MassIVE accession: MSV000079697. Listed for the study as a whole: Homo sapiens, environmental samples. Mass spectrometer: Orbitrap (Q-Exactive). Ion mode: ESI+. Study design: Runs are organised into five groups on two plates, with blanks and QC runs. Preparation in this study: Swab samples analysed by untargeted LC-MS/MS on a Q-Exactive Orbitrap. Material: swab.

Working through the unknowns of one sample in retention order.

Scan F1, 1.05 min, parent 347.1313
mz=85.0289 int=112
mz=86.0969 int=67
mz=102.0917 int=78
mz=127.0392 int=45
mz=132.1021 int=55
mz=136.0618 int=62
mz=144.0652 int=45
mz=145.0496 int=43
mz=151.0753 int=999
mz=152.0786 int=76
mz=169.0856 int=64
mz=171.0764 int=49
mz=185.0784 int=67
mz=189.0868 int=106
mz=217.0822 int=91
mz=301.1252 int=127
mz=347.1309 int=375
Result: By mass alone: 136.0618 C5H6N5+, 132.1021 C6H14NO2+, 102.0917 C5H12NO+, 86.0969 C5H12N+, 85.0289 C4H5O2+.

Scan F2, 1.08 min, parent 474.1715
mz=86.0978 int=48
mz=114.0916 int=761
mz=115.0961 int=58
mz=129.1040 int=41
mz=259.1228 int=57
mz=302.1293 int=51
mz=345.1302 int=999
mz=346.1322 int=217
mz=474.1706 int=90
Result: Tentatively Folinic acid, Nc1nc(=O)c2c([nH]1)NCC(CNc1ccc(C(=O)NC(CCC(=O)O)C(=O)O)cc1)N2C=O (C20H23N7O7, [M+H]+). Estimated probability 0.54.
Ranked candidates for C20H23N7O7 [M+H]+: Folinic acid, Nc1nc(=O)c2c([nH]1)NCC(CNc1ccc(C(=O)NC(CCC(=O)O)C(=O)O)cc1)N2C=O, p=54% | CN1C(=O)c2nc(N)nc(=O)n2CC1CNc1ccc(C(=O)NC(CCC(=O)O)C(=O)O)cc1, p=15% | 10-Formyltetrahydrofolate, Nc1nc2c(c(=O)[nH]1)NC(CN(C=O)c1ccc(C(=O)NC(CCC(=O)O)C(=O)O)cc1)CN2, p=5% | Nc1nc(O)c2c(n1)NC(CNc1ccc(C(=O)NC(CCC(=O)O)C(=O)O)cc1)CN2C=O, p=5% | none of these, p=21%
Peaks: 114.0916 C6H12NO+ | 345.1302 C15H17N6O4+ | 474.1706 precursor

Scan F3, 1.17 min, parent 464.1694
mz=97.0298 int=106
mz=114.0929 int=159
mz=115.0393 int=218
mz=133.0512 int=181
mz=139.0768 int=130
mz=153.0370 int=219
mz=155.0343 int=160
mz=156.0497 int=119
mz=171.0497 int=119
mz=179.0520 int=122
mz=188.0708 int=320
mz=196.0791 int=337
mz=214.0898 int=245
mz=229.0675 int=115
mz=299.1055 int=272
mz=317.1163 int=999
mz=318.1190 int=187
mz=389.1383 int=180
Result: Losses from the precursor: C2H5NO2 to 389.1383. By mass alone: 155.0343 C7H7O4+, 133.0512 C6H5N4+, 115.0393 C5H7O3+.

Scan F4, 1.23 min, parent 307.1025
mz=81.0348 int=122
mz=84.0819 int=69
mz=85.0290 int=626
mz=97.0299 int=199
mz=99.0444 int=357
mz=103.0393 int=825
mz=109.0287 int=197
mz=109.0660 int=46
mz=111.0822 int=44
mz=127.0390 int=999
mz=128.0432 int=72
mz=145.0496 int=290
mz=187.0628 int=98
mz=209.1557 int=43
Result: Likely formula C12H18O9 ([M+H]+, ion C12H19O9+). Estimated probability 0.80.
Peaks: 85.0290 C4H5O2+ | 99.0444 C5H7O2+ | 103.0393 C4H7O3+ | 109.0287 C6H5O2+ | 127.0390 C6H7O3+ | 145.0496 C6H9O4+

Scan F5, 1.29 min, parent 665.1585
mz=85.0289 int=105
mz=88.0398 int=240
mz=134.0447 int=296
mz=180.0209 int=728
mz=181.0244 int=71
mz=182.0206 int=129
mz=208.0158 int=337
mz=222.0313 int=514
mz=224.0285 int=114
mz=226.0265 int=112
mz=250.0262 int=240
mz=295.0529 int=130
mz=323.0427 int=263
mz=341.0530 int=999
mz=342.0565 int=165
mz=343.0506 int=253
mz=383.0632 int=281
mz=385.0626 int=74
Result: Losses from the precursor: C12H20O10 to 341.0530. By mass alone: 88.0398 C3H6NO2+, 85.0289 C4H5O2+.

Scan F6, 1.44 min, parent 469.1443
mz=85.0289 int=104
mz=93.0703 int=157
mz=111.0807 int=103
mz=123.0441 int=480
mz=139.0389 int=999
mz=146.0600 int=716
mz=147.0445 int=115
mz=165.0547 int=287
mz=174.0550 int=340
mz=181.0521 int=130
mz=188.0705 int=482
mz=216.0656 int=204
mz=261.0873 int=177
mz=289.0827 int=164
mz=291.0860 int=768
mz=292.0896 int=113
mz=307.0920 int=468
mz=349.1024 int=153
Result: Likely formula C20H24N2O11 ([M+H]+, ion C20H25N2O11+). A better scan would help confirm this. Estimated probability 0.89.
Ranked candidates for C20H24N2O11 [M+H]+: O=C(O)CC(NC(=O)CC1C(=O)N(C2OC(CO)C(O)C(O)C2O)c2ccccc21)C(=O)O, p=15% | none of these, p=85%
Peaks: 85.0289 C4H5O2+ | 93.0703 C7H9+ | 111.0807 C7H11O+ | 123.0441 C7H7O2+ | 139.0389 C7H7O3+ | 146.0600 C9H8NO+ | 147.0445 C9H7O2+ | 165.0547 C9H9O3+ | 174.0550 C10H8NO2+ | 181.0521 C12H7NO+• | 188.0705 C11H10NO2+ | 216.0656 C12H10NO3+ | 261.0873 C13H13N2O4+ | 289.0827 C14H13N2O5+ | 291.0860 C15H15O6+ | 307.0920 C14H15N2O6+ | 349.1024 C16H17N2O7+

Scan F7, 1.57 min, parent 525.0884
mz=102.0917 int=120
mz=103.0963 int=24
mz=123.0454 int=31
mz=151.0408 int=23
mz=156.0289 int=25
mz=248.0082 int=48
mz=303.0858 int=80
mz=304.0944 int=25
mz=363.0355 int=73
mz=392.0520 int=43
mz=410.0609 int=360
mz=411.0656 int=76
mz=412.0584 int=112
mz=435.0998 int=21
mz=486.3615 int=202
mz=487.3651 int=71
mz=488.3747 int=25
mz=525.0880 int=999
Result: Losses from the precursor: C6H10O5 to 363.0355. By mass alone: 102.0917 C5H12NO+.

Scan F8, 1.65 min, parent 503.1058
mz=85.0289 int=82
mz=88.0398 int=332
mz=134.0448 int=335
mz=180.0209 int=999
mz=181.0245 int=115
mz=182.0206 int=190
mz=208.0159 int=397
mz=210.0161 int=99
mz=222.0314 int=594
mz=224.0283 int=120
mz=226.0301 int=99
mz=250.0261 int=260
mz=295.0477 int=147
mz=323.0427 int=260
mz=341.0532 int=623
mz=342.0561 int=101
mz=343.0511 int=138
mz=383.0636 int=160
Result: Ion formula probably C20H24ClN2O11+. Estimated probability 0.59.
Peaks: 85.0289 C4H5O2+ | 88.0398 C3H6NO2+ | 134.0448 C4H8NO4+ | 180.0209 C9H7ClNO+ | 182.0206 C8H6O5+• | 208.0159 C10H7ClNO2+ | 210.0161 C6H9ClNO5+ | 222.0314 C11H9ClNO2+ | 250.0261 C12H9ClNO3+ | 295.0477 C13H12ClN2O4+ | 323.0427 C14H12ClN2O5+ | 341.0532 C14H14ClN2O6+ | 383.0636 C16H16ClN2O7+

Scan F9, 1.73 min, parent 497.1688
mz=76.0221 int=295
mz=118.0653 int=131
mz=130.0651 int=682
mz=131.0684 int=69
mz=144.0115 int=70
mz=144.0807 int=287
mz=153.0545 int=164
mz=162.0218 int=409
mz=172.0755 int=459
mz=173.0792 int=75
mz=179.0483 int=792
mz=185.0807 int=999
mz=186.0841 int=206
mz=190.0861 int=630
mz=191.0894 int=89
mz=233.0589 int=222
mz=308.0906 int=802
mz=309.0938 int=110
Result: Likely formula C21H28N4O8S ([M+H]+, ion C21H29N4O8S+). Estimated probability 0.76.
Ranked candidates for C21H28N4O8S [M+H]+: NC(CCC(=O)NC(CSC(c1c[nH]c2ccccc12)C(O)CO)C(=O)NCC(=O)O)C(=O)O (in silico), p=21% | none of these, p=79%
Peaks: 76.0221 C2H6NS+ | 118.0653 C8H8N+ | 130.0651 C9H8N+ | 144.0115 C5H6NO2S+ | 144.0807 C10H10N+ | 153.0545 C8H9O3+ | 162.0218 C5H8NO3S+ | 172.0755 C11H10NO+ | 179.0483 C5H11N2O3S+ | 185.0807 C9H13O4+ | 190.0861 C11H12NO2+ | 233.0589 C8H13N2O4S+ | 308.0906 C10H18N3O6S+

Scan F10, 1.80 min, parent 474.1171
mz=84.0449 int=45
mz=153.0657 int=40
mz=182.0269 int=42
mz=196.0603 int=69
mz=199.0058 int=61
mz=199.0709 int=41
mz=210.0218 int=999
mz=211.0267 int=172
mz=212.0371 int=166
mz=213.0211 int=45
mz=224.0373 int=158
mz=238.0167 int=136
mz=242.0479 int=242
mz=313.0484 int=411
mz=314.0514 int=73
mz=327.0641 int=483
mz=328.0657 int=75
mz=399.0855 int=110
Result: Likely formula C18H23N3O10S ([M+H]+, ion C18H24N3O10S+). Estimated probability 0.74.
Peaks: 84.0449 C4H6NO+ | 153.0657 C7H9N2O2+ | 182.0269 C8H8NO2S+ | 196.0603 C9H10NO4+ | 199.0058 C8H7O4S+ | 199.0709 C8H11N2O4+ | 210.0218 C9H8NO3S+ | 238.0167 C10H8NO4S+ | 313.0484 C12H13N2O6S+ | 327.0641 C13H15N2O6S+ | 399.0855 C16H19N2O8S+

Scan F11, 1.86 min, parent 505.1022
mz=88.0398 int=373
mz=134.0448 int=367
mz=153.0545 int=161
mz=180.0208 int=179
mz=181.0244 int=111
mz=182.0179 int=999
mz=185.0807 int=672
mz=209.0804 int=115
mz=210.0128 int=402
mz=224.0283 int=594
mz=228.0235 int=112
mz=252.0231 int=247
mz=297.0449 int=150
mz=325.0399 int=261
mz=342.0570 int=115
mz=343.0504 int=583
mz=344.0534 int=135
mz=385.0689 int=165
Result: Losses from the precursor: C6H10O5 to 343.0504, C6H12O6 to 325.0399. By mass alone: 153.0545 C8H9O3+, 88.0398 C3H6NO2+.

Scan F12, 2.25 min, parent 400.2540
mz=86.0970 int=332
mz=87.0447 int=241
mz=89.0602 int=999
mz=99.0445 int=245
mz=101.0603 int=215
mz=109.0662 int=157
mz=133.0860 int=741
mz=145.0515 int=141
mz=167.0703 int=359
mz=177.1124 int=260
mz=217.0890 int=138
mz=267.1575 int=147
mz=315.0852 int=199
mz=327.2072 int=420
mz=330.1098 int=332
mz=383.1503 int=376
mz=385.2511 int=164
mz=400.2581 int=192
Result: Composition C17H38NO9+; not identified further. A better scan would help confirm this. Estimated probability 0.97.
Peaks: 87.0447 C4H7O2+ | 89.0602 C4H9O2+ | 99.0445 C5H7O2+ | 101.0603 C5H9O2+ | 133.0860 C6H13O3+ | 167.0703 C9H11O3+ | 177.1124 C8H17O4+ | 400.2581 precursor

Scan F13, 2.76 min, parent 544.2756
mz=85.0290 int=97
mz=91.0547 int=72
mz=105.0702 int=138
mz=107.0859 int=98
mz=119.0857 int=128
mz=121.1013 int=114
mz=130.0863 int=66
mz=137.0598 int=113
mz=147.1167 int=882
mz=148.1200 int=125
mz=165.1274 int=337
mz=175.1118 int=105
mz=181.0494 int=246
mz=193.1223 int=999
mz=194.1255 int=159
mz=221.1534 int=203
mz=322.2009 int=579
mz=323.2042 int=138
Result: Ion formula probably C26H42NO11+. Estimated probability 0.59.
Peaks: 85.0290 C4H5O2+ | 91.0547 C7H7+ | 105.0702 C8H9+ | 107.0859 C8H11+ | 119.0857 C9H11+ | 121.1013 C9H13+ | 130.0863 C6H12NO2+ | 137.0598 C8H9O2+ | 147.1167 C11H15+ | 165.1274 C11H17O+ | 175.1118 C12H15O+ | 181.0494 C9H9O4+ | 193.1223 C12H17O2+ | 221.1534 C14H21O2+ | 322.2009 C18H28NO4+

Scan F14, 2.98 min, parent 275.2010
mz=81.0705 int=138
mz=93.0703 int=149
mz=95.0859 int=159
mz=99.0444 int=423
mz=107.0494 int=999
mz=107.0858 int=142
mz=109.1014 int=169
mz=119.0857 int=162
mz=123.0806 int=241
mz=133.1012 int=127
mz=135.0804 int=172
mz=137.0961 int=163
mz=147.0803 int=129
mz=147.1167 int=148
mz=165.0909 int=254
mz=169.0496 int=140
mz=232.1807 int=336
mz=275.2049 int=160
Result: Likely formula C18H26O2 ([M+H]+, ion C18H27O2+). Estimated probability 0.81.
Peaks: 81.0705 C6H9+ | 93.0703 C7H9+ | 95.0859 C7H11+ | 99.0444 C5H7O2+ | 107.0494 C7H7O+ | 107.0858 C8H11+ | 109.1014 C8H13+ | 119.0857 C9H11+ | 123.0806 C8H11O+ | 133.1012 C10H13+ | 135.0804 C9H11O+ | 137.0961 C9H13O+ | 147.0803 C10H11O+ | 147.1167 C11H15+ | 165.0909 C10H13O2+

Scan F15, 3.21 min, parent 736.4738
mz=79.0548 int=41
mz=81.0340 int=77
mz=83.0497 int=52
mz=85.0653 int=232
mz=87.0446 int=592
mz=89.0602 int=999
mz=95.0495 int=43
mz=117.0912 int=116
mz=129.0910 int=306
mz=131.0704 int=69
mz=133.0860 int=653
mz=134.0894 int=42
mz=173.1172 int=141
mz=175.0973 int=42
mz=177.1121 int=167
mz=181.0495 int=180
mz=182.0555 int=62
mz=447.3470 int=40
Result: By mass alone: 173.1172 C9H17O3+, 133.0860 C6H13O3+, 131.0704 C6H11O3+, 129.0910 C7H13O2+, 117.0912 C6H13O2+, 89.0602 C4H9O2+, 87.0446 C4H7O2+, 85.0653 C5H9O+, 83.0497 C5H7O+, 81.0340 C5H5O+. Ranked ion formulas (unconfirmed): C39H66N3O10+ 0.27.

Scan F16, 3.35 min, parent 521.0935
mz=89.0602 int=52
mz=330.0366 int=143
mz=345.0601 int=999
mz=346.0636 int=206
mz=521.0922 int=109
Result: Tentatively COc1c(-c2ccc(OC3OC(C(=O)O)C(O)C(O)C3O)c(O)c2)oc2cc3c(c(O)c2c1=O)OCO3 or a related isomer (C23H20O14, [M+H]+). Likely class: Flavonoids. Estimated probability 0.51.
Ranked candidates for C23H20O14 [M+H]+: COc1c(-c2ccc(OC3OC(C(=O)O)C(O)C(O)C3O)c(O)c2)oc2cc3c(c(O)c2c1=O)OCO3, p=24% | none of these, p=76%
Peaks: 89.0602 C4H9O2+ | 330.0366 C16H10O8+• | 345.0601 C17H13O8+ | 521.0922 precursor

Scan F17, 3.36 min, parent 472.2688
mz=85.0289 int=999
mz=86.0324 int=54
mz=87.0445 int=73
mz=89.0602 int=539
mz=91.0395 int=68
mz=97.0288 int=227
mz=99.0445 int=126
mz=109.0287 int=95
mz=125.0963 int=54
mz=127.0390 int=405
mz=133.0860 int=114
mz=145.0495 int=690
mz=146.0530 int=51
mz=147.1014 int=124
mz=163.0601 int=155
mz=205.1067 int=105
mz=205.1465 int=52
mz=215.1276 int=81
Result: Ranked ion formulas (unconfirmed): C27H38NO6+ 0.88. Assuming C27H38NO6+: main product ions: 215.1276 C11H19O4+, 205.1067 C9H17O5+, 163.0601 C6H11O5+, 147.1014 C7H15O3+, 145.0495 C6H9O4+, 127.0390 C6H7O3+, 125.0963 C8H13O+, 109.0287 C6H5O2+, 99.0445 C5H7O2+, 97.0288 C5H5O2+, 91.0395 C3H7O3+, 87.0445 C4H7O2+, 85.0289 C4H5O2+.

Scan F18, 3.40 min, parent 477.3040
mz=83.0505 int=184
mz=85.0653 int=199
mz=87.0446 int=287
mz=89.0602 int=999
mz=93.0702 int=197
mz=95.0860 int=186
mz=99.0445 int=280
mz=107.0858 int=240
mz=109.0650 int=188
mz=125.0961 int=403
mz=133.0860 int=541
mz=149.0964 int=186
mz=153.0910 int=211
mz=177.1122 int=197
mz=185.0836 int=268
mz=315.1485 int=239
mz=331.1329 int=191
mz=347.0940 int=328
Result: By mass alone: 149.0964 C10H13O+, 133.0860 C6H13O3+, 125.0961 C8H13O+, 109.0650 C7H9O+, 107.0858 C8H11+, 99.0445 C5H7O2+, 95.0860 C7H11+, 93.0702 C7H9+, 89.0602 C4H9O2+, 87.0446 C4H7O2+, 85.0653 C5H9O+.

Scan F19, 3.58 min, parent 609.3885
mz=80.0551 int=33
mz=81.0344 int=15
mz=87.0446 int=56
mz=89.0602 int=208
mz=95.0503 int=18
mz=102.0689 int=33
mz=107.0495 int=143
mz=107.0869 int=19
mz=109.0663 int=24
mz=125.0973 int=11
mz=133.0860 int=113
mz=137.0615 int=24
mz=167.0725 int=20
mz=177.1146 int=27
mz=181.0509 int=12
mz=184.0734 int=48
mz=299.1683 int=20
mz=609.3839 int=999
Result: By mass alone: 133.0860 C6H13O3+, 107.0495 C7H7O+, 89.0602 C4H9O2+, 87.0446 C4H7O2+.

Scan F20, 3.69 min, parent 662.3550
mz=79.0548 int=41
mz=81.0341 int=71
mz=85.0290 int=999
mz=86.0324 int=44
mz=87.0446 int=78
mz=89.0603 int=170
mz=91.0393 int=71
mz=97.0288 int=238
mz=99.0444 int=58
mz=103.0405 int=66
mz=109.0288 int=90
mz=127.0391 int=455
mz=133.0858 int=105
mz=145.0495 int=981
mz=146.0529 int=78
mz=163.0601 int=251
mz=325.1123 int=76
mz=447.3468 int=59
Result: By mass alone: 133.0858 C6H13O3+, 127.0391 C6H7O3+, 109.0288 C6H5O2+, 99.0444 C5H7O2+, 97.0288 C5H5O2+, 91.0393 C3H7O3+, 89.0603 C4H9O2+, 87.0446 C4H7O2+, 85.0290 C4H5O2+, 81.0341 C5H5O+. Ranked ion formulas (unconfirmed): C35H52NO11+ 0.12.

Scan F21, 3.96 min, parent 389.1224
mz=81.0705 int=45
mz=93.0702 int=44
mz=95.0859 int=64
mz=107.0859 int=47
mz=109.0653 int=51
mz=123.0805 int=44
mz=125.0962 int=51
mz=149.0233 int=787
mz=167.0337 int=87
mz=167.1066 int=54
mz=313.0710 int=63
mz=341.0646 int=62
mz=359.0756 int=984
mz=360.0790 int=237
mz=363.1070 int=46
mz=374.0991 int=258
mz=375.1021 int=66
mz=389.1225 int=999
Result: Tentatively 5-Demethylnobiletin, COc1ccc(-c2cc(=O)c3c(O)c(OC)c(OC)c(OC)c3o2)cc1OC or a related isomer (C20H20O8, [M+H]+). Estimated probability 0.68.
Peaks: 81.0705 C6H9+ | 93.0702 C7H9+ | 95.0859 C7H11+ | 107.0859 C8H11+ | 109.0653 C7H9O+ | 123.0805 C8H11O+ | 125.0962 C8H13O+ | 149.0233 C8H5O3+ | 167.0337 C8H7O4+ | 167.1066 C10H15O2+ | 313.0710 C17H13O6+ | 359.0756 C18H15O8+ | 363.1070 C18H19O8+ | 374.0991 C19H18O8+• | 389.1225 precursor

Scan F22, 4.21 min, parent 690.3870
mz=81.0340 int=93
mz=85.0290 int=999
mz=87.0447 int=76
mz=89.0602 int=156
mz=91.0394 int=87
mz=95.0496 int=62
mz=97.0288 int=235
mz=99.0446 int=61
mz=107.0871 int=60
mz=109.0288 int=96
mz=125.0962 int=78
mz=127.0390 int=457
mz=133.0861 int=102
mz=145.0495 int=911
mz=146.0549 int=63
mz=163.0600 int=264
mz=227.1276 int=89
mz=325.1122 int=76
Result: Tentatively CCCCCCCCCCCCOC1OC(CO)C(OC2OC(CO)C(OC3OC(CO)C(O)C(O)C3O)C(O)C2O)C(O)C1O or a related isomer (C30H56O16, [M+NH4]+). Estimated probability 0.52.
Ranked candidates for C30H56O16 [M+NH4]+: CCCCCCCCCCCCOC1OC(CO)C(OC2OC(CO)C(OC3OC(CO)C(O)C(O)C3O)C(O)C2O)C(O)C1O, p=20% | CCCCCCCCCCCCOC1OC(CO)C(O)C(OC2OC(CO)C(O)C(OC3OC(CO)C(O)C(O)C3O)C2O)C1O, p=6% | none of these, p=74%
Peaks: 81.0340 C5H5O+ | 85.0290 C4H5O2+ | 87.0447 C4H7O2+ | 89.0602 C4H9O2+ | 91.0394 C3H7O3+ | 95.0496 C6H7O+ | 97.0288 C5H5O2+ | 99.0446 C5H7O2+ | 109.0288 C6H5O2+ | 125.0962 C8H13O+ | 127.0390 C6H7O3+ | 133.0861 C6H13O3+ | 145.0495 C6H9O4+ | 163.0600 C6H11O5+ | 227.1276 C12H19O4+ | 325.1122 C12H21O10+

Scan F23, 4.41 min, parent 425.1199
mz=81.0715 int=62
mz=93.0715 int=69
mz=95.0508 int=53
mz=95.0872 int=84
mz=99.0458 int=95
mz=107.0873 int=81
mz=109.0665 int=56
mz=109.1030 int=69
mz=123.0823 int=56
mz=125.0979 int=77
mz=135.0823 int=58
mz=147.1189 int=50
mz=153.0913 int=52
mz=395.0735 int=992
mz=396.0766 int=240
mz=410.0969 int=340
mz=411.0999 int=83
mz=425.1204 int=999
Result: Likely formula C21H22O8 ([M+Na]+, ion C21H22NaO8+). A better scan would help confirm this. Estimated probability 0.80.
Peaks: 153.0913 C9H13O2+ | 395.0735 C19H16NaO8+ | 410.0969 C20H19NaO8+• | 425.1204 precursor

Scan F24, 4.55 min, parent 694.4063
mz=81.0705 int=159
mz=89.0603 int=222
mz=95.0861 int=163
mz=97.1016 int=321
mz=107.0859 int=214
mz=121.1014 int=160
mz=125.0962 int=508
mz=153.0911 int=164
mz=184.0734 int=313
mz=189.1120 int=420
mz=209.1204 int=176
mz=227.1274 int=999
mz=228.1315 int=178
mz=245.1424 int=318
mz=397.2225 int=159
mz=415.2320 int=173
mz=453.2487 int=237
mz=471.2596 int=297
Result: By mass alone: 125.0962 C8H13O+, 121.1014 C9H13+, 107.0859 C8H11+, 97.1016 C7H13+, 95.0861 C7H11+, 89.0603 C4H9O2+, 81.0705 C6H9+.

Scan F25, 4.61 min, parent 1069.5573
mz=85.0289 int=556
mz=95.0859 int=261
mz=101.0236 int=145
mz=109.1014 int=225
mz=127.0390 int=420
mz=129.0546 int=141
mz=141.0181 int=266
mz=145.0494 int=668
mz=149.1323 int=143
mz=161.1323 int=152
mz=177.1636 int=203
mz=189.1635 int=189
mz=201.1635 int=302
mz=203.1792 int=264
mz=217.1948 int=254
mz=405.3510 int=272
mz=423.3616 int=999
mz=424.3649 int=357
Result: Likely Soyasaponin bg, CC1=C(O)C(=O)CC(OC2CC(C)(C)CC3C4=CCC5C6(C)CCC(OC7OC(C(=O)O)C(O)C(O)C7OC7OC(CO)C(O)C(O)C7OC7OC(C)C(O)C(O)C7O)C(C)(CO)C6CCC5(C)C4(C)CCC23C)O1 or a close isomer (C54H84O21, [M+H]+). Estimated probability 0.88.
Ranked candidates: Soyasaponin bg, CC1=C(O)C(=O)CC(OC2CC(C)(C)CC3C4=CCC5C6(C)CCC(OC7OC(C(=O)O)C(O)C(O)C7OC7OC(CO)C(O)C(O)C7OC7OC(C)C(O)C(O)C7O)C(C)(CO)C6CCC5(C)C4(C)CCC23C)O1 as [M+H]+, p=21% | Primulic acid, CC1OC(OC2C(OC3CCC4(C)C(CCC5(C)C4CC=C4C6CC(C)(C)CCC6(CO)C(O)CC45C)C3(C)C)OC(C(=O)O)C(OC3OC(COC4OC(CO)C(O)C(O)C4O)C(O)C(O)C3O)C2O)C(O)C(O)C1O as [M+H-2H2O]+, p=3% | none of these, p=76%
Peaks: 85.0289 C4H5O2+ | 95.0859 C7H11+ | 101.0236 C4H5O3+ | 109.1014 C8H13+ | 127.0390 C6H7O3+ | 129.0546 C6H9O3+ | 141.0181 C6H5O4+ | 145.0494 C6H9O4+ | 149.1323 C11H17+ | 161.1323 C12H17+ | 177.1636 C13H21+ | 189.1635 C14H21+ | 201.1635 C15H21+ | 203.1792 C15H23+ | 217.1948 C16H25+ | 405.3510 C30H45+ | 423.3616 C30H47O+
